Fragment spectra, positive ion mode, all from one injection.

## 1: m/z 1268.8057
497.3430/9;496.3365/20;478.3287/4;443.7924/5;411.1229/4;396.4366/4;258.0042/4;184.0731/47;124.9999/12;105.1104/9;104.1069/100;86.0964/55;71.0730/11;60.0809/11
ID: Small ions: 104.1069 C5H14NO+, 86.0964 C5H12N+, 60.0809 C3H10N+. Commonly read as 104.1069 (choline), though other structures fit. Retention 456 s.

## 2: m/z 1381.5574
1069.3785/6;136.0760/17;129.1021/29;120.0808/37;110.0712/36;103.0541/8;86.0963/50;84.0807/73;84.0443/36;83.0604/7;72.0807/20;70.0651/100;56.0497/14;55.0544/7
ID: Small ions: 136.0760 C8H10NO+, 129.1021 C6H13N2O+, 120.0808 C8H10N+, 110.0712 C5H8N3+, 103.0541 C8H7+, 86.0963 C5H12N+, 84.0807 C5H10N+, 84.0443 C4H6NO+, 83.0604 C4H7N2+, 72.0807 C4H10N+, 70.0651 C4H8N+, 56.0497 C3H6N+, 55.0544 C4H7+. Commonly read as 136.0760 (tyrosine immonium), 120.0808 (phenylalanine immonium), 110.0712 (histidine immonium), though other structures fit. Retention 344 s.

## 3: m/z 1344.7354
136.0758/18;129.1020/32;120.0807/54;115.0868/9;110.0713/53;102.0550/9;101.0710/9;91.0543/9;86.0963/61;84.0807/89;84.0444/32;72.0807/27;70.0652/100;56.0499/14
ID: Small ions: 136.0758 C8H10NO+, 129.1020 C6H13N2O+, 120.0807 C8H10N+, 115.0868 C5H11N2O+, 110.0713 C5H8N3+, 102.0550 C4H8NO2+, 101.0710 C4H9N2O+, 91.0543 C7H7+, 86.0963 C5H12N+, 84.0807 C5H10N+, 84.0444 C4H6NO+, 72.0807 C4H10N+, 70.0652 C4H8N+, 56.0499 C3H6N+. Commonly read as 136.0758 (tyrosine immonium), 120.0807 (phenylalanine immonium), 110.0713 (histidine immonium), though other structures fit. Retention 362 s.

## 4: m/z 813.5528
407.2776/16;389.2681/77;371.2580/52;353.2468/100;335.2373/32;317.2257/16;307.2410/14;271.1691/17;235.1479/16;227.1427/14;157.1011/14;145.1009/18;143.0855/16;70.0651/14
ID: Small ions: 157.1011 C12H13+, 145.1009 C11H13+, 143.0855 C11H11+, 70.0651 C4H8N+. Retention 347 s.

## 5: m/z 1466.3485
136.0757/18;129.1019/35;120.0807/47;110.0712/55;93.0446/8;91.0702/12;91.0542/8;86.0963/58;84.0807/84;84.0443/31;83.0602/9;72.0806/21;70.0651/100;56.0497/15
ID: Small ions: 136.0757 C8H10NO+, 129.1019 C6H13N2O+, 120.0807 C8H10N+, 110.0712 C5H8N3+, 93.0446 C5H5N2+, 91.0542 C7H7+, 86.0963 C5H12N+, 84.0807 C5H10N+, 84.0443 C4H6NO+, 83.0602 C4H7N2+, 72.0806 C4H10N+, 70.0651 C4H8N+, 56.0497 C3H6N+. Commonly read as 136.0757 (tyrosine immonium), 120.0807 (phenylalanine immonium), 110.0712 (histidine immonium), though other structures fit. Retention 340 s.

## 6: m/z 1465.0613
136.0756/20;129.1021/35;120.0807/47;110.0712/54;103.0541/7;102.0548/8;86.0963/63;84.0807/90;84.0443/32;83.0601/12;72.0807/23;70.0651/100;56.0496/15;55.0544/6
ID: Small ions: 136.0756 C8H10NO+, 129.1021 C6H13N2O+, 120.0807 C8H10N+, 110.0712 C5H8N3+, 103.0541 C8H7+, 102.0548 C4H8NO2+, 86.0963 C5H12N+, 84.0807 C5H10N+, 84.0443 C4H6NO+, 83.0601 C4H7N2+, 72.0807 C4H10N+, 70.0651 C4H8N+, 56.0496 C3H6N+, 55.0544 C4H7+. Commonly read as 136.0756 (tyrosine immonium), 120.0807 (phenylalanine immonium), 110.0712 (histidine immonium), though other structures fit. Retention 337 s.

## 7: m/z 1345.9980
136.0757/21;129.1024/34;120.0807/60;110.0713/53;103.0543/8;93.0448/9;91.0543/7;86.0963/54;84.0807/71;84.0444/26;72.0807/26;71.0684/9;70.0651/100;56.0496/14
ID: Small ions: 136.0757 C8H10NO+, 129.1024 C6H13N2O+, 120.0807 C8H10N+, 110.0713 C5H8N3+, 103.0543 C8H7+, 93.0448 C5H5N2+, 91.0543 C7H7+, 86.0963 C5H12N+, 84.0807 C5H10N+, 84.0444 C4H6NO+, 72.0807 C4H10N+, 70.0651 C4H8N+, 56.0496 C3H6N+. Commonly read as 136.0757 (tyrosine immonium), 120.0807 (phenylalanine immonium), 110.0713 (histidine immonium), though other structures fit. Retention 366 s.

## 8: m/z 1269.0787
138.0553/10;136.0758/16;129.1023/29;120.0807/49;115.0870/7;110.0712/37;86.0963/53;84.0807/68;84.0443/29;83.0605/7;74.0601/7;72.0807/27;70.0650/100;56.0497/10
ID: Small ions: 138.0553 C7H8NO2+, 136.0758 C8H10NO+, 129.1023 C6H13N2O+, 120.0807 C8H10N+, 115.0870 C5H11N2O+, 110.0712 C5H8N3+, 86.0963 C5H12N+, 84.0807 C5H10N+, 84.0443 C4H6NO+, 83.0605 C4H7N2+, 74.0601 C3H8NO+, 72.0807 C4H10N+, 70.0650 C4H8N+, 56.0497 C3H6N+. Commonly read as 136.0758 (tyrosine immonium), 120.0807 (phenylalanine immonium), 110.0712 (histidine immonium), though other structures fit. Retention 337 s.

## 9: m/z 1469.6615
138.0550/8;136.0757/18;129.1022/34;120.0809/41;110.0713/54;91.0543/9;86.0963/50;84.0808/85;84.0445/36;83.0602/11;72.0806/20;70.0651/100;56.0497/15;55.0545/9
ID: Small ions: 138.0550 C7H8NO2+, 136.0757 C8H10NO+, 129.1022 C6H13N2O+, 120.0809 C8H10N+, 110.0713 C5H8N3+, 91.0543 C7H7+, 86.0963 C5H12N+, 84.0808 C5H10N+, 84.0445 C4H6NO+, 83.0602 C4H7N2+, 72.0806 C4H10N+, 70.0651 C4H8N+, 56.0497 C3H6N+, 55.0545 C4H7+. Commonly read as 136.0757 (tyrosine immonium), 120.0809 (phenylalanine immonium), 110.0713 (histidine immonium), though other structures fit. Retention 334 s.

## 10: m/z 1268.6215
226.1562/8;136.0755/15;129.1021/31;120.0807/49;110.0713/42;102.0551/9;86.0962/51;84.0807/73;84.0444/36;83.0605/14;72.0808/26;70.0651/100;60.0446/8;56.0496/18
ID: Small ions: 136.0755 C8H10NO+, 129.1021 C6H13N2O+, 120.0807 C8H10N+, 110.0713 C5H8N3+, 102.0551 C4H8NO2+, 86.0962 C5H12N+, 84.0807 C5H10N+, 84.0444 C4H6NO+, 83.0605 C4H7N2+, 72.0808 C4H10N+, 70.0651 C4H8N+, 60.0446 C2H6NO+, 56.0496 C3H6N+. Commonly read as 120.0807 (phenylalanine immonium), 110.0713 (histidine immonium), 86.0962 (leucine or isoleucine immonium), though other structures fit. Retention 351 s.

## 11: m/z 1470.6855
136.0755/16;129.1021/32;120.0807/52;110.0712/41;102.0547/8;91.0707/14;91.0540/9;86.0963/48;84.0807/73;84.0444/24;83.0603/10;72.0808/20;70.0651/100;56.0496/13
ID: Small ions: 136.0755 C8H10NO+, 129.1021 C6H13N2O+, 120.0807 C8H10N+, 110.0712 C5H8N3+, 102.0547 C4H8NO2+, 91.0540 C7H7+, 86.0963 C5H12N+, 84.0807 C5H10N+, 84.0444 C4H6NO+, 83.0603 C4H7N2+, 72.0808 C4H10N+, 70.0651 C4H8N+, 56.0496 C3H6N+. Commonly read as 136.0755 (tyrosine immonium), 120.0807 (phenylalanine immonium), 110.0712 (histidine immonium), though other structures fit. Retention 339 s.

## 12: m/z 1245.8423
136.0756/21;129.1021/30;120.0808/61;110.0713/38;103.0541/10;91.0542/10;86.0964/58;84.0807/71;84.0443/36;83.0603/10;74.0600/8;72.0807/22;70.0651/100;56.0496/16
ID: Small ions: 136.0756 C8H10NO+, 129.1021 C6H13N2O+, 120.0808 C8H10N+, 110.0713 C5H8N3+, 103.0541 C8H7+, 91.0542 C7H7+, 86.0964 C5H12N+, 84.0807 C5H10N+, 84.0443 C4H6NO+, 83.0603 C4H7N2+, 74.0600 C3H8NO+, 72.0807 C4H10N+, 70.0651 C4H8N+, 56.0496 C3H6N+. Commonly read as 136.0756 (tyrosine immonium), 120.0808 (phenylalanine immonium), 110.0713 (histidine immonium), though other structures fit. Retention 336 s.

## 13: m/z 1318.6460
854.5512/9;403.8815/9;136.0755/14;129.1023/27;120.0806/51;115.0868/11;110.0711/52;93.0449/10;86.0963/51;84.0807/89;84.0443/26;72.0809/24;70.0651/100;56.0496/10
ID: Small ions: 136.0755 C8H10NO+, 129.1023 C6H13N2O+, 120.0806 C8H10N+, 115.0868 C5H11N2O+, 110.0711 C5H8N3+, 93.0449 C5H5N2+, 86.0963 C5H12N+, 84.0807 C5H10N+, 84.0443 C4H6NO+, 72.0809 C4H10N+, 70.0651 C4H8N+, 56.0496 C3H6N+. Commonly read as 120.0806 (phenylalanine immonium), 110.0711 (histidine immonium), 86.0963 (leucine or isoleucine immonium), though other structures fit. Retention 370 s.

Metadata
Source: Mus musculus
Acquired on: Q Exactive
Sample: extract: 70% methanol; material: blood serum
Data set: BAAT knockout mouse metabolome
